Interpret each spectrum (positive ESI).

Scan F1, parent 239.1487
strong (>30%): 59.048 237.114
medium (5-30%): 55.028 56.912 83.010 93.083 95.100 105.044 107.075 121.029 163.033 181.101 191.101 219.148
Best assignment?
No confident formula. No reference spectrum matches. RT = 46.5 min

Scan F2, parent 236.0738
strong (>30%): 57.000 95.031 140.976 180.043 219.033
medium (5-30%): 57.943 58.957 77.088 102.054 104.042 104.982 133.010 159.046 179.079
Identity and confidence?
C12H14NO2S+; most likely C12H13NO2S as [M+H]+. No structure assigned. RT = 46.5 min

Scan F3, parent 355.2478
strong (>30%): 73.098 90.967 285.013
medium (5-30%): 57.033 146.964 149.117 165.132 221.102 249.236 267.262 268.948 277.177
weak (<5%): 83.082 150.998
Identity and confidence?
No confident formula. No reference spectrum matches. RT = 46.5 min

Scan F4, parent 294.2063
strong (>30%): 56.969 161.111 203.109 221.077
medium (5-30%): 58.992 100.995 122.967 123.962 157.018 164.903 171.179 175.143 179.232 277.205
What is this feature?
Best ion formula, uncertain: C17H28NO3+. Some main peaks are unassigned, so the spectrum may be mixed. RT = 46.5 min

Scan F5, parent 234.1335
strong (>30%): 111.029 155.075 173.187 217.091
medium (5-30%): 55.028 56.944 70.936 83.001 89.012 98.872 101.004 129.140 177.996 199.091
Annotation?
Best ion formula, uncertain: C10H20NO5+. Some main peaks are unassigned, so the spectrum may be mixed. RT = 46.5 min

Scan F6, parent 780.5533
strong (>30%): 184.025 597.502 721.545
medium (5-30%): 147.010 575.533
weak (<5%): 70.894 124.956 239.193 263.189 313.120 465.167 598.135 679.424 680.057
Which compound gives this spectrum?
Best ion formula, uncertain: C44H79NO8P+. RT = 46.5 min

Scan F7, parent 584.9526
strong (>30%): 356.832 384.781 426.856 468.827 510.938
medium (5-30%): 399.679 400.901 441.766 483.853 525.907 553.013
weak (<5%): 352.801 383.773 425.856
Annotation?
Reads as inorganic or metal-containing ion. Estimated probability 0.65. RT = 46.5 min

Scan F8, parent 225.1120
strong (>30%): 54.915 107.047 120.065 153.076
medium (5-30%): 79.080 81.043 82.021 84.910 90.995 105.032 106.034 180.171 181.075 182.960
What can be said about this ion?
Best ion formula, uncertain: C12H17O4+. A better scan would help confirm this. Some main peaks are unassigned, so the spectrum may be mixed. RT = 46.5 min

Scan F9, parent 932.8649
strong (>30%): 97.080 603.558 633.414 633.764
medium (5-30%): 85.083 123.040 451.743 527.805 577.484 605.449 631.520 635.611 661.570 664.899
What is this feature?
Best ion formula, uncertain: C59H114NO6+. Some main peaks are unassigned, so the spectrum may be mixed. RT = 46.5 min

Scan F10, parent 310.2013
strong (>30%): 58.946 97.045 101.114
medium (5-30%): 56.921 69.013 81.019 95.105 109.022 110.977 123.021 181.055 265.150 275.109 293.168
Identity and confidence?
Best ion formula, uncertain: C17H28NO4+. Some main peaks are unassigned, so the spectrum may be mixed. RT = 46.5 min

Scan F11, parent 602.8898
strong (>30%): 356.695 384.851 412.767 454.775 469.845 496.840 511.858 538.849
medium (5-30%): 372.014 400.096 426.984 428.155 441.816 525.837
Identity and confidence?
Reads as inorganic or metal-containing ion. Estimated probability 0.65. RT = 46.5 min

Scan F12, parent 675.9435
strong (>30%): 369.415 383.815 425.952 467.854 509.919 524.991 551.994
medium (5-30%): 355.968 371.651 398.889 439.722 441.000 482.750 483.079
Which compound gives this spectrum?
Reads as inorganic or metal-containing ion. Estimated probability 0.65. RT = 46.5 min

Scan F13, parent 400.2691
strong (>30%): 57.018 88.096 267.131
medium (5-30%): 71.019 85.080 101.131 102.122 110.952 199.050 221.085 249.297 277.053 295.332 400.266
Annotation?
Best ion formula, uncertain: C21H38NO6+. A better scan would help confirm this. Some main peaks are unassigned, so the spectrum may be mixed. RT = 46.6 min

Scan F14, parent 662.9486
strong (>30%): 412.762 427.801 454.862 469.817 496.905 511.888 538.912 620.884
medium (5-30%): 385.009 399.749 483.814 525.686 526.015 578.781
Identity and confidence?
Reads as inorganic or metal-containing ion. Estimated probability 0.65. RT = 46.6 min

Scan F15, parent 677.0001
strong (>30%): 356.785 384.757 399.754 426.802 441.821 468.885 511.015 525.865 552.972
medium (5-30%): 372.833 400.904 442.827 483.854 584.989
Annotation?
Reads as inorganic or metal-containing ion. Estimated probability 0.65. RT = 46.6 min

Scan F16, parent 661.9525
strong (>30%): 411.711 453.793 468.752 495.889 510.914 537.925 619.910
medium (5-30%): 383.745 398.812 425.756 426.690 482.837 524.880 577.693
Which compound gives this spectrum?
Reads as inorganic or metal-containing ion. Estimated probability 0.65. RT = 46.6 min

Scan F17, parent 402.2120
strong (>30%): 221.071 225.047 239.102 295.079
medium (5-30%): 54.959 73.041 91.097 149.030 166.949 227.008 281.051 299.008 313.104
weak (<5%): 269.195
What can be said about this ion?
Reads as siloxane background ion. A better scan would help confirm this. Estimated probability 0.93. RT = 46.6 min

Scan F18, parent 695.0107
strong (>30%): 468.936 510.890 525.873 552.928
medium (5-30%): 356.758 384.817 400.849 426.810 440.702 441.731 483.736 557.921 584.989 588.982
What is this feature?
Reads as inorganic or metal-containing ion. Estimated probability 0.65. RT = 46.6 min

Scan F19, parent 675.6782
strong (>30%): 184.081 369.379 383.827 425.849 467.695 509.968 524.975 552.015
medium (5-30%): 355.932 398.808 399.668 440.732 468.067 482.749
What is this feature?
Reads as inorganic or metal-containing ion. A better scan would help confirm this. Estimated probability 0.77. RT = 46.6 min

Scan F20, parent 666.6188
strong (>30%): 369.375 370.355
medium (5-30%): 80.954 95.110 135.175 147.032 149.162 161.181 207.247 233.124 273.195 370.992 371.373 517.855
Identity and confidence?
Ion formula C45H80NO2+; adduct and structure open. A better scan would help confirm this. RT = 46.6 min

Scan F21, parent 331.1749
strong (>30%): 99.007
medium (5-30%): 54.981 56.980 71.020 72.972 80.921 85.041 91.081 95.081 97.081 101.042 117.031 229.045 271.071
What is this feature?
Best ion formula, uncertain: C16H27O7+. Estimated probability 0.57. RT = 46.6 min.
Peaks: 99.007 = C4H3O3+

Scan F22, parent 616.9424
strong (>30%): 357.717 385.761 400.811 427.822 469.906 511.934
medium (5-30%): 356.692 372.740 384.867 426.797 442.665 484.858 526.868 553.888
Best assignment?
Reads as inorganic or metal-containing ion. Estimated probability 0.65. RT = 46.6 min

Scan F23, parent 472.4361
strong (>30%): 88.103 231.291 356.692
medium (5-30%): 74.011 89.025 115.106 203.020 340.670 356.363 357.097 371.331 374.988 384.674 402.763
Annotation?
Best ion formula, uncertain: C28H58NO4+. Some main peaks are unassigned, so the spectrum may be mixed. RT = 46.6 min

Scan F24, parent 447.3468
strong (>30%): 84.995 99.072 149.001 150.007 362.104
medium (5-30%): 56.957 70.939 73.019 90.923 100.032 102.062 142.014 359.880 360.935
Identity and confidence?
Best ion formula, uncertain: C28H47O4+. Some main peaks are unassigned, so the spectrum may be mixed. RT = 46.6 min

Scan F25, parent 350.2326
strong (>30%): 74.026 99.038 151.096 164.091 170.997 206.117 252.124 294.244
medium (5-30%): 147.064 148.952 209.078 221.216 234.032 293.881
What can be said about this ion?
Best ion formula, uncertain: C20H32NO4+. Some main peaks are unassigned, so the spectrum may be mixed. RT = 46.6 min

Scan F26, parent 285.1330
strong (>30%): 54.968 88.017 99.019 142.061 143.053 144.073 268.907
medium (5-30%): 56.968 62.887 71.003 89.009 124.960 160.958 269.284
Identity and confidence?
No confident formula. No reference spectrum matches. RT = 46.6 min

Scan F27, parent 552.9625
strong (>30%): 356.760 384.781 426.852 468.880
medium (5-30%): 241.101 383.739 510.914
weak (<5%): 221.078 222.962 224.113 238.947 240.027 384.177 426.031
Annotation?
Reads as inorganic or metal-containing ion. Estimated probability 0.65. RT = 46.6 min

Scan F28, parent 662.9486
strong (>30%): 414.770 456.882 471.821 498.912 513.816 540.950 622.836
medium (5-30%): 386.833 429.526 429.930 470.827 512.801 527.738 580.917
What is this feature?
Reads as inorganic or metal-containing ion. Estimated probability 0.65. RT = 46.6 min

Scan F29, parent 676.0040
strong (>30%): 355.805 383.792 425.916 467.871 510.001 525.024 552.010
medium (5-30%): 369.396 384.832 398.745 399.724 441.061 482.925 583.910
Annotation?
Reads as inorganic or metal-containing ion. Estimated probability 0.65. RT = 46.6 min

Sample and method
Species: Homo sapiens
Mass spectrometer: Orbitrap Eclipse
Material: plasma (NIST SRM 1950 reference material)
Method: MS/MS in quadrupole linear ion trap
Title: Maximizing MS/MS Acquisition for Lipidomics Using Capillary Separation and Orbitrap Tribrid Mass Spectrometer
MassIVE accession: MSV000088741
